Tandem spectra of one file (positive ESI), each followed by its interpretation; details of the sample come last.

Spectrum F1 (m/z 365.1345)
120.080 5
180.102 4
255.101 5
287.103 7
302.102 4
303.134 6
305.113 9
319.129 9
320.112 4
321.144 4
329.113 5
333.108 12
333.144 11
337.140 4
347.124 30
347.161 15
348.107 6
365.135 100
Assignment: Best ion formula, uncertain: C17H21N2O7+. (p = 0.76). Retention time: 160 s.
Annotated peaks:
- 120.080: C8H10N+
- 180.102: C10H14NO2+ (loss of C7H7NO5)
- 255.101: C16H15O3+ (loss of CH6N2O4)
- 287.103: C15H15N2O4+ (loss of C2H6O3)
- 302.102: C16H16NO5+ (loss of CH5NO2)
- 319.129: C16H19N2O5+ (loss of CH2O2)
- 320.112: C16H18NO6+ (loss of CH3NO)
- 321.144: C16H21N2O5+ (loss of CO2)
- 329.113: C17H17N2O5+ (loss of 2 H2O)
- 333.108: C16H17N2O6+ (loss of CH4O)
- 347.124: C17H19N2O6+ (loss of H2O)
- 348.107: C17H18NO7+ (loss of NH3)
- 365.135: C17H21N2O7+ (precursor)

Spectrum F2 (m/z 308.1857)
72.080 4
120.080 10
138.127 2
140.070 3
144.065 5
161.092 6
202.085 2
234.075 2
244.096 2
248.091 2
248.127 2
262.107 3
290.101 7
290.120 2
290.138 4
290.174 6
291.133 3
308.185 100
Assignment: Best ion formula, uncertain: C17H26NO4+. (p = 0.84). Retention time: 161 s.
Annotated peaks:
- 72.080: C4H10N+
- 120.080: C8H10N+ (loss of C9H16O4)
- 138.127: C9H16N+ (loss of C8H10O4)
- 140.070: C7H10NO2+ (loss of C10H16O2)
- 144.065: C6H10NO3+ (loss of C11H16O)
- 248.127: C14H18NO3+ (loss of C3H8O)
- 290.174: C17H24NO3+ (loss of H2O)
- 308.185: C17H26NO4+ (precursor)
Candidates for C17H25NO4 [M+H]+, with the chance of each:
- 0.15 CC(C)CC(CC(=O)C(O)C(N)Cc1ccccc1)C(=O)O
- 0.85 something else

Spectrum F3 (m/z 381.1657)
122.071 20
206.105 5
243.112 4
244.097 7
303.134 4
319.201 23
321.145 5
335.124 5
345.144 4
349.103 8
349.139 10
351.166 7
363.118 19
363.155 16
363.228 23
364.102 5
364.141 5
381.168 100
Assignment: Likely metal adduct ion. (p = 0.61). Retention time: 161 s.

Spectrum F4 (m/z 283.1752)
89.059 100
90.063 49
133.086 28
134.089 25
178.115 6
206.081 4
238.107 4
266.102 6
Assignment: [M+H]+ of C12H26O7; best candidate, uncertain: Hexaethylene glycol, OCCOCCOCCOCCOCCOCCO. (p = 0.57). Retention time: 162 s.
Annotated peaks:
- 89.059: C4H9O2+ (loss of C8H18O5)
- 133.086: C6H13O3+ (loss of C6H14O4)
Candidates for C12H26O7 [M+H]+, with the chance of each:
- 0.57 Hexaethylene glycol, OCCOCCOCCOCCOCCOCCO
- 0.43 something else

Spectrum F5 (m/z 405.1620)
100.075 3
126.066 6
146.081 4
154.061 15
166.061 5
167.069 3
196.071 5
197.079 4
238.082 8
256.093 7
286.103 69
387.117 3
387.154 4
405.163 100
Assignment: By mass alone: 154.061 C6H8N3O2+, 146.081 C6H12NO3+, 126.066 C5H8N3O+. Formula candidates: C15H25N4O9+ 0.46. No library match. Retention time: 162 s.

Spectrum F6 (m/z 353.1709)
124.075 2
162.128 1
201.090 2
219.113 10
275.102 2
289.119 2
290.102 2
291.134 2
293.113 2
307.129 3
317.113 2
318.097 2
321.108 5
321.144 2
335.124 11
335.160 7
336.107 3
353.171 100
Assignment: Best ion formula, uncertain: C17H25N2O6+. This ion alone may not settle the call. (p = 0.80). Retention time: 163 s.
Annotated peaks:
- 124.075: C7H10NO+
- 162.128: C11H16N+ (loss of C6H9NO6)
- 201.090: C13H13O2+ (loss of C4H12N2O4)
- 219.113: C12H15N2O2+ (loss of C5H10O4)
- 275.102: C14H15N2O4+ (loss of C3H10O2)
- 290.102: C15H16NO5+ (loss of C2H9NO)
- 291.134: C15H19N2O4+ (loss of C2H6O2)
- 293.113: C14H17N2O5+ (loss of C3H8O)
- 307.129: C15H19N2O5+ (loss of C2H6O)
- 321.144: C16H21N2O5+ (loss of CH4O)
- 335.160: C17H23N2O5+ (loss of H2O)
- 353.171: C17H25N2O6+ (precursor)

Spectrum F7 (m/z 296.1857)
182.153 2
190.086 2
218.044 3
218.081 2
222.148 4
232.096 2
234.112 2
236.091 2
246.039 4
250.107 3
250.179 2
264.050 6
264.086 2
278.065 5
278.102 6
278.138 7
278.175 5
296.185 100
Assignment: Best ion formula, uncertain: C16H26NO4+. This scan alone may not settle the call. Retention time: 164 s.

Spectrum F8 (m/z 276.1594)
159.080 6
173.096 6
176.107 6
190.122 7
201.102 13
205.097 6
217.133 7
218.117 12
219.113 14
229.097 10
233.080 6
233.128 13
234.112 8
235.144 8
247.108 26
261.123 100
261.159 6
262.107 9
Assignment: Probably not a sample metabolite as such: calcium adduct ion, CaC10H26N3O3+. (p = 0.67). Retention time: 165 s.

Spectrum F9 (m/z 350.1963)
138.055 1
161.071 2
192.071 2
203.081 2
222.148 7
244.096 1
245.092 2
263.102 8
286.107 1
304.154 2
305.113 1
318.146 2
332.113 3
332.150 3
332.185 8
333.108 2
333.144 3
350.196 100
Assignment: Neutral losses: H2O to 332.185, C2H6O to 304.154. By mass alone: 138.055 C7H8NO2+. No formula scored well. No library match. Retention time: 167 s.

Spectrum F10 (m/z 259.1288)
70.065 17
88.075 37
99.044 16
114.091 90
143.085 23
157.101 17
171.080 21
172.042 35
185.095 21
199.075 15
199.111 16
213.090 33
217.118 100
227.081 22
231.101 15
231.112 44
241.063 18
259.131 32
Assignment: Best ion formula, uncertain: C11H19N2O5+. This ion alone may not settle the call. (p = 0.88). Retention time: 167 s.
Annotated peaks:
- 70.065: C4H8N+ (loss of C7H11NO5)
- 88.075: C4H10NO+ (loss of C7H9NO4)
- 99.044: C5H7O2+ (loss of C6H12N2O3)
- 114.091: C6H12NO+ (loss of C5H7NO4)
- 217.118: C9H17N2O4+ (loss of C2H2O)
- 259.131: C11H19N2O5+ (precursor)

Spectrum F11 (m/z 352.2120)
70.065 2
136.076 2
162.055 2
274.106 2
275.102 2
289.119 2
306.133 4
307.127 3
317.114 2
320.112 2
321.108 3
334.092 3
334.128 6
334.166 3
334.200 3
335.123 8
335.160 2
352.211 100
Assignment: Best ion formula, uncertain: C19H30NO5+. This ion alone may not settle the call. Retention time: 168 s.

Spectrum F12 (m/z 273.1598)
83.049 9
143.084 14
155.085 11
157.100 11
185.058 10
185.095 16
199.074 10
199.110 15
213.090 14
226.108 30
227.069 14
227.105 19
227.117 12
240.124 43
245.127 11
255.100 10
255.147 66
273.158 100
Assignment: Ion formula C16H21N2O2+; adduct and structure open. (p = 0.98). Retention time: 168 s.
Annotated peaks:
- 83.049: C5H7O+ (loss of C11H14N2O)
- 143.084: C11H11+ (loss of C5H10N2O2)
- 155.085: C12H11+ (loss of C4H10N2O2)
- 157.100: C12H13+ (loss of C4H8N2O2)
- 185.095: C13H13O+ (loss of C3H8N2O)
- 199.074: C13H11O2+ (loss of C3H10N2)
- 199.110: C14H15O+ (loss of C2H6N2O)
- 213.090: C14H13O2+ (loss of C2H8N2)
- 227.105: C15H15O2+ (loss of CH6N2)
- 227.117: C14H15N2O+ (loss of C2H6O)
- 245.127: C14H17N2O2+ (loss of C2H4)
- 273.158: C16H21N2O2+ (precursor)

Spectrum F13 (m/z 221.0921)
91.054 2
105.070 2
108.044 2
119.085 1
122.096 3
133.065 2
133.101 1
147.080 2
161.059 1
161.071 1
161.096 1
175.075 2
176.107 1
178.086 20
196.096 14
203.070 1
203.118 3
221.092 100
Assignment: Best ion formula, uncertain: C11H13N2O3+. (p = 0.79). Retention time: 169 s.
Annotated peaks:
- 91.054: C7H7+ (loss of C4H6N2O3)
- 105.070: C8H9+ (loss of C3H4N2O3)
- 108.044: C6H6NO+ (loss of C5H7NO2)
- 119.085: C9H11+ (loss of C2H2N2O3)
- 122.096: C8H12N+ (loss of C3HNO3)
- 133.065: C9H9O+ (loss of C2H4N2O2)
- 133.101: C10H13+ (loss of CN2O3)
- 147.080: C10H11O+ (loss of CH2N2O2)
- 161.059: C10H9O2+ (loss of CH4N2O)
- 161.071: C9H9N2O+ (loss of C2H4O2)
- 178.086: C10H12NO2+ (loss of HNCO)
- 221.092: C11H13N2O3+ (precursor)

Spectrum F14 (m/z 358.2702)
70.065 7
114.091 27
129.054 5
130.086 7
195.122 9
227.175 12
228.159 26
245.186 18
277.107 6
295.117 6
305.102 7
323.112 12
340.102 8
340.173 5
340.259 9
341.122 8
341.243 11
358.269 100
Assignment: [M+H]+ of C18H35N3O4; best candidate, uncertain: 6-[6-(6-aminohexanoylamino)hexanoylamino]hexanoic acid, NCCCCCC(=O)NCCCCCC(=O)NCCCCCC(=O)O. (p = 0.50). Retention time: 170 s.
Annotated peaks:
- 70.065: C4H8N+
- 114.091: C6H12NO+
- 129.054: C6H9O3+
- 130.086: C6H12NO2+
- 227.175: C12H23N2O2+ (loss of C6H13NO2)
- 228.159: C12H22NO3+ (loss of C6H14N2O)
- 245.186: C12H25N2O3+ (loss of C6H11NO)
- 340.259: C18H34N3O3+ (loss of H2O)
- 341.243: C18H33N2O4+ (loss of NH3)
- 358.269: C18H36N3O4+ (precursor)
Candidates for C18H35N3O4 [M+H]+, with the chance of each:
- 0.50 6-[6-(6-aminohexanoylamino)hexanoylamino]hexanoic acid, NCCCCCC(=O)NCCCCCC(=O)NCCCCCC(=O)O
- 0.50 something else

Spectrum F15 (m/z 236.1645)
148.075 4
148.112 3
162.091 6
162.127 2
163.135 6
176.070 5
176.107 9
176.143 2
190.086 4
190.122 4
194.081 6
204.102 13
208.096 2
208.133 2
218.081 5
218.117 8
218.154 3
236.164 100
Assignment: C14H22NO2+; most likely C14H21NO2 as [M+H]+. No structure assigned. (p = 0.85). Retention time: 170 s.
Annotated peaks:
- 148.075: C9H10NO+ (loss of C5H12O)
- 148.112: C10H14N+ (loss of C4H8O2)
- 162.091: C10H12NO+ (loss of C4H10O)
- 162.127: C11H16N+ (loss of C3H6O2)
- 163.135: C11H17N+•
- 176.107: C11H14NO+ (loss of C3H8O)
- 176.143: C12H18N+ (loss of C2H4O2)
- 190.122: C12H16NO+ (loss of C2H6O)
- 208.133: C12H18NO2+ (loss of C2H4)
- 218.154: C14H20NO+ (loss of H2O)
- 236.164: C14H22NO2+ (precursor)

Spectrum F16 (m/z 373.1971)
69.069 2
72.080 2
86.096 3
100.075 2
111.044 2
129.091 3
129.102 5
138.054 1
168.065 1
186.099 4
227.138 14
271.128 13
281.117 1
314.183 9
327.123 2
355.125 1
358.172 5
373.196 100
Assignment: Best ion formula, uncertain: C17H29N2O7+. (p = 0.53). Retention time: 171 s.
Annotated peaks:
- 69.069: C5H9+
- 72.080: C4H10N+
- 86.096: C5H12N+
- 100.075: C5H10NO+
- 111.044: C6H7O2+
- 129.091: C7H13O2+
- 129.102: C6H13N2O+
- 138.054: C7H8NO2+
- 168.065: C8H10NO3+
- 227.138: C11H19N2O3+ (loss of C6H10O4)
- 271.128: C12H19N2O5+ (loss of C5H10O2)
- 314.183: C15H26N2O5+•
- 358.172: C16H26N2O7+•
- 373.196: C17H29N2O7+ (precursor)

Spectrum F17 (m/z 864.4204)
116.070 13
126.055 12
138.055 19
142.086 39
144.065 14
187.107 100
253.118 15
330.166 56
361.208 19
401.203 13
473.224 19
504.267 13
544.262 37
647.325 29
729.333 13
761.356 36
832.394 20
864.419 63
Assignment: C36H62N7O17+; most likely C36H61N7O17 as [M+H]+. No structure assigned. (p = 0.90). Retention time: 172 s.
Annotated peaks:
- 116.070: C5H10NO2+
- 126.055: C6H8NO2+
- 138.055: C7H8NO2+
- 142.086: C7H12NO2+
- 144.065: C6H10NO3+
- 187.107: C8H15N2O3+
- 401.203: C17H29N4O7+
- 473.224: C20H33N4O9+
- 647.325: C31H51O14+
- 864.419: C36H62N7O17+ (precursor)

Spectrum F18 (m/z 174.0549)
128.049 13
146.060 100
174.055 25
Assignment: [M+H]+ of C10H7NO2, probably 2-quinolinecarboxylic acid, O=C(O)c1ccc2ccccc2n1. (p = 0.71). Retention time: 172 s.
Annotated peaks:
- 128.049: C9H6N+ (loss of CH2O2)
- 146.060: C9H8NO+ (loss of CO)
- 174.055: C10H8NO2+ (precursor)
Candidates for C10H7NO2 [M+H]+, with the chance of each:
- 0.71 2-quinolinecarboxylic acid, O=C(O)c1ccc2ccccc2n1
- 0.29 something else

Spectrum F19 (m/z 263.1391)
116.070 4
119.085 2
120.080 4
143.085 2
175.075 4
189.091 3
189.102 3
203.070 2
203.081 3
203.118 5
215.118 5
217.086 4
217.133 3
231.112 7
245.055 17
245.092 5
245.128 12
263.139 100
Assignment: C14H19N2O3+; most likely C14H18N2O3 as [M+H]+. No structure assigned. This scan alone may not settle the call. (p = 0.85). Retention time: 173 s.
Annotated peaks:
- 116.070: C5H10NO2+ (loss of C9H9NO)
- 119.085: C9H11+ (loss of C5H8N2O3)
- 120.080: C8H10N+ (loss of C6H9NO3)
- 143.085: C11H11+ (loss of C3H8N2O3)
- 175.075: C11H11O2+ (loss of C3H8N2O)
- 189.091: C12H13O2+ (loss of C2H6N2O)
- 189.102: C11H13N2O+ (loss of C3H6O2)
- 203.070: C12H11O3+ (loss of C2H8N2)
- 203.081: C11H11N2O2+ (loss of C3H8O)
- 203.118: C12H15N2O+ (loss of C2H4O2)
- 215.118: C13H15N2O+ (loss of CH4O2)
- 217.086: C13H13O3+ (loss of CH6N2)
- 217.133: C13H17N2O+ (loss of CH2O2)
- 231.112: C13H15N2O2+ (loss of CH4O)
- 245.128: C14H17N2O2+ (loss of H2O)
- 263.139: C14H19N2O3+ (precursor)

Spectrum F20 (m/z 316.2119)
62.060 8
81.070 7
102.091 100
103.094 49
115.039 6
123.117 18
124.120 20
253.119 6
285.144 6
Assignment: C16H30NO5+; most likely C16H29NO5 as [M+H]+. No structure assigned. (p = 0.86). Retention time: 175 s.
Annotated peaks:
- 62.060: C2H8NO+
- 81.070: C6H9+
- 102.091: C5H12NO+
- 115.039: C5H7O3+
- 123.117: C9H15+ (loss of C7H15NO5)
Candidates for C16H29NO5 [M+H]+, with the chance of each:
- 0.11 COC(=O)CCC(=O)OCCN1C(C)(C)CC(O)CC1(C)C
- 0.03 CC1(C)CC(OC(=O)CCCC(=O)O)CC(C)(C)N1CCO (in silico)
- 0.03 COC(=O)CCC(=O)OC1CC(C)(C)N(CCO)C(C)(C)C1 (in silico)
- 0.83 something else

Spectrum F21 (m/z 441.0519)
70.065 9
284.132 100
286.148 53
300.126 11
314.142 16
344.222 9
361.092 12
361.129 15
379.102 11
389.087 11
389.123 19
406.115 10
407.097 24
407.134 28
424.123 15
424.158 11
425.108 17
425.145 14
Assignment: Probably not a sample metabolite as such: calcium adduct ion, CaC17H21O9S+. (p = 0.53). Retention time: 177 s.

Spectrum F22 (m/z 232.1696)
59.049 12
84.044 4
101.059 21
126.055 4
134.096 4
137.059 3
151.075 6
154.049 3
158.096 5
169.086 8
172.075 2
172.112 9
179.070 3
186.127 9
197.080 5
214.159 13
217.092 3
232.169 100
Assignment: C15H22NO+; most likely C15H21NO as [M+H]+. No structure assigned. Retention time: 178 s.

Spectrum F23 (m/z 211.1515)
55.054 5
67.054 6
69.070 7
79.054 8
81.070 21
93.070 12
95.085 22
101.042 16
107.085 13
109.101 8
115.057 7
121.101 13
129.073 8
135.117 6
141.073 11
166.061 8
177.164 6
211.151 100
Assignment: Neutral losses: H2S to 177.164. By mass alone: 135.117 C10H15+, 121.101 C9H13+, 109.101 C8H13+, 107.085 C8H11+, 95.085 C7H11+, 93.070 C7H9+, 81.070 C6H9+, 79.054 C6H7+, 69.070 C5H9+, 67.054 C5H7+, 55.054 C4H7+. No formula scored well. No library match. Retention time: 178 s.

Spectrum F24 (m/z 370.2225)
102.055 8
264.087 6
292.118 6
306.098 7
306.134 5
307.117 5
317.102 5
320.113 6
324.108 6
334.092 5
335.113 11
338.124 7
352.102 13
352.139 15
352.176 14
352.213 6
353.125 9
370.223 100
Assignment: Best ion formula, uncertain: C19H32NO6+. This spectrum alone may not be enough to confirm it. Retention time: 179 s.

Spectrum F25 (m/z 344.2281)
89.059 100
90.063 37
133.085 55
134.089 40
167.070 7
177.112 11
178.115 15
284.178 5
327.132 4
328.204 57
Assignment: [M+NH4]+ of C14H30O8, probably heptaethylene glycol, OCCOCCOCCOCCOCCOCCOCCO. Likely class: Organooxygen compounds. (p = 0.81). Retention time: 180 s.
Annotated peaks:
- 89.059: C4H9O2+ from *CCOCCO
- 133.085: C6H13O3+ from *CCOCCOCCO
- 167.070: C9H11O3+ (loss of C5H23NO5)
- 177.112: C8H17O4+ from *CCOCCOCCOCCO
Candidates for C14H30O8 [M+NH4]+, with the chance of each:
- 0.81 heptaethylene glycol, OCCOCCOCCOCCOCCOCCOCCO
- 0.19 something else

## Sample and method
Mass spectrometer: Orbitrap Fusion Lumos
Method: positive mode, MS2, Orbitrap Fusion Lumos
Material: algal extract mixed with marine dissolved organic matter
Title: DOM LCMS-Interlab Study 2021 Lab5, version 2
